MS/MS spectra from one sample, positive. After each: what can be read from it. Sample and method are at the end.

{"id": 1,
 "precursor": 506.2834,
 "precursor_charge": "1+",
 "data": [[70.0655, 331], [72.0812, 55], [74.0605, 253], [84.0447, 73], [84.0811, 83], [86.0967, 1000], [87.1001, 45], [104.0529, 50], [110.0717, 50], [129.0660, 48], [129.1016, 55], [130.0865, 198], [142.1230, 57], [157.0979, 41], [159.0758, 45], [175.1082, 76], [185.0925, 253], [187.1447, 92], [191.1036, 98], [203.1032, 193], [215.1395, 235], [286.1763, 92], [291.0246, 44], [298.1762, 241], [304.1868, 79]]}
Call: Tentative composition C21H40N5O9+. (p = 0.65). RT 44 s.
Candidates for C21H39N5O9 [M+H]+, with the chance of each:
CC(C)CC(NC(=O)C(NC(=O)C(N)C(C)O)C(C)O)C(=O)NC(C(=O)NC(C)C(=O)O)C(C)O (in silico) (0.11)
other (0.89)
Peak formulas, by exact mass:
304.1868 = C13H26N3O5+
298.1762 = C14H24N3O4+
286.1763 = C13H24N3O4+
215.1395 = C10H19N2O3+
203.1032 = C8H15N2O4+
191.1036 = C7H15N2O4+
187.1447 = C9H19N2O2+
185.0925 = C8H13N2O3+
175.1082 = C7H15N2O3+
159.0758 = C6H11N2O3+
157.0979 = C7H13N2O2+
142.1230 = C8H16NO+
130.0865 = C6H12NO2+
129.0660 = C5H9N2O2+
110.0717 = C5H8N3+
86.0967 = C5H12N+
84.0811 = C5H10N+
84.0447 = C4H6NO+
74.0605 = C3H8NO+
72.0812 = C4H10N+
70.0655 = C4H8N+

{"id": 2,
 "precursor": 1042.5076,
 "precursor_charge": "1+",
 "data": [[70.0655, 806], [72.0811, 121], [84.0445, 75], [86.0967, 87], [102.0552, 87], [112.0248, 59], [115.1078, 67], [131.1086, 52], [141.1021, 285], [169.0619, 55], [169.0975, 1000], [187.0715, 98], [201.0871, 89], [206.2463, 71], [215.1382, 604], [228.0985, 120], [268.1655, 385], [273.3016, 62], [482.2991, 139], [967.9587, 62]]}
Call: By mass alone: 169.0975 C8H13N2O2+, 102.0552 C4H8NO2+, 86.0967 C5H12N+, 84.0445 C4H6NO+, 72.0811 C4H10N+, 70.0655 C4H8N+. No confident formula. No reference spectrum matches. RT 165 s.

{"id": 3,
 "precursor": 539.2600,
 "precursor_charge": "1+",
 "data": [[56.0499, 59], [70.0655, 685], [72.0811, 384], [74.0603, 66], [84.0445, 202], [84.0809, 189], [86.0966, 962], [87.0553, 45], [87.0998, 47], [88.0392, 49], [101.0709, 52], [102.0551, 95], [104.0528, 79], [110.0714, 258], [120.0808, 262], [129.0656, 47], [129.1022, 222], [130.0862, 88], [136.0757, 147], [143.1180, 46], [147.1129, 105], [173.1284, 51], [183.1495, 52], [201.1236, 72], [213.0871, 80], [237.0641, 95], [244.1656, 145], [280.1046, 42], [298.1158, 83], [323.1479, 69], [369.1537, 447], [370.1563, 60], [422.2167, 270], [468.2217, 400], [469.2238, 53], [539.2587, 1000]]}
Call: Ion C25H36N6NaO6+, likely [M+Na]+ of C25H36N6O6; structure open. This ion alone may not settle the call. (p = 0.72). RT 167 s.
Peak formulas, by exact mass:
539.2587 = C25H36N6NaO6+ (precursor)
468.2217 = C22H31N5NaO5+ loss of C3H5NO
422.2167 = C21H29N5NaO3+ loss of C4H7NO3
280.1046 = C11H14N5O4+
244.1656 = C11H22N3O3+
237.0641 = C12H10N2NaO2+
201.1236 = C9H17N2O3+
183.1495 = C10H19N2O+
173.1284 = C8H17N2O2+
147.1129 = C6H15N2O2+
143.1180 = C7H15N2O+
136.0757 = C8H10NO+
130.0862 = C6H12NO2+
129.0656 = C5H9N2O2+
120.0808 = C8H10N+
110.0714 = C5H8N3+
102.0551 = C4H8NO2+
101.0709 = C4H9N2O+
88.0392 = C3H6NO2+
87.0553 = C3H7N2O+
86.0966 = C5H12N+
84.0809 = C5H10N+
84.0445 = C4H6NO+
74.0603 = C3H8NO+
72.0811 = C4H10N+
70.0655 = C4H8N+
56.0499 = C3H6N+

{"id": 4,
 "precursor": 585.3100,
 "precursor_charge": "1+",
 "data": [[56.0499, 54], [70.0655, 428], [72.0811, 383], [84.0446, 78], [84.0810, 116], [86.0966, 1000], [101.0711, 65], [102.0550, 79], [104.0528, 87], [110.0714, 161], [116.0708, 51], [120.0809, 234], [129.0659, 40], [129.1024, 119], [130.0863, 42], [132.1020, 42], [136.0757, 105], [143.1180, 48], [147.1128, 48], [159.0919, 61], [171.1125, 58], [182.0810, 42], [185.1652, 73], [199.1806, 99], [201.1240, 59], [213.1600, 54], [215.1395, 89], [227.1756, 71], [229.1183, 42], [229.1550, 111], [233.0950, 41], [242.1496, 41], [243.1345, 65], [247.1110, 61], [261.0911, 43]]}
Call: By mass alone: 159.0919 C10H11N2+, 136.0757 C8H10NO+, 120.0809 C8H10N+, 116.0708 C5H10NO2+, 110.0714 C5H8N3+, 102.0550 C4H8NO2+, 101.0711 C4H9N2O+, 86.0966 C5H12N+, 84.0810 C5H10N+, 84.0446 C4H6NO+, 72.0811 C4H10N+, 70.0655 C4H8N+, 56.0499 C3H6N+. No confident formula. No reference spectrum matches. RT 212 s.

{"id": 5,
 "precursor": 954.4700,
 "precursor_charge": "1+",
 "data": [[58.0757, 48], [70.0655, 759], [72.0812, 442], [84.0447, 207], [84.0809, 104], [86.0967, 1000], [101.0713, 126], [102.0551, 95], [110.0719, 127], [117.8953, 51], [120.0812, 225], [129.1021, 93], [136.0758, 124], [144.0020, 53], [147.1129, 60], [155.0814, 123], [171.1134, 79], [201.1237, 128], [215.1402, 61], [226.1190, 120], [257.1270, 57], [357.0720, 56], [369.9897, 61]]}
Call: By mass alone: 171.1134 C8H15N2O2+, 147.1129 C6H15N2O2+, 136.0758 C8H10NO+, 120.0812 C8H10N+, 102.0551 C4H8NO2+, 101.0713 C4H9N2O+, 86.0967 C5H12N+, 84.0809 C5H10N+, 84.0447 C4H6NO+, 72.0812 C4H10N+, 70.0655 C4H8N+. No confident formula. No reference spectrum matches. RT 218 s.

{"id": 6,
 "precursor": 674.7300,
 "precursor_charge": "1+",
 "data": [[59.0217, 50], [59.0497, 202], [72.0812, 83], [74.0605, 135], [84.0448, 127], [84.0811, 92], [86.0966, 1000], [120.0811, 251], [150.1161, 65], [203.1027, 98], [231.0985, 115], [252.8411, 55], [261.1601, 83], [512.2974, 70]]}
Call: By mass alone: 120.0811 C8H10N+, 86.0966 C5H12N+, 84.0811 C5H10N+, 84.0448 C4H6NO+, 74.0605 C3H8NO+, 72.0812 C4H10N+, 59.0497 C3H7O+. No confident formula. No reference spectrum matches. RT 332 s.

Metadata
Organism or sample type: Mus musculus
MS platform: Q Exactive
Method: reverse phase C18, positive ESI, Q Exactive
Material: caecum
Extract: methanol-water (1:1)
Title: ABX 3D Mouse Plates 1-16
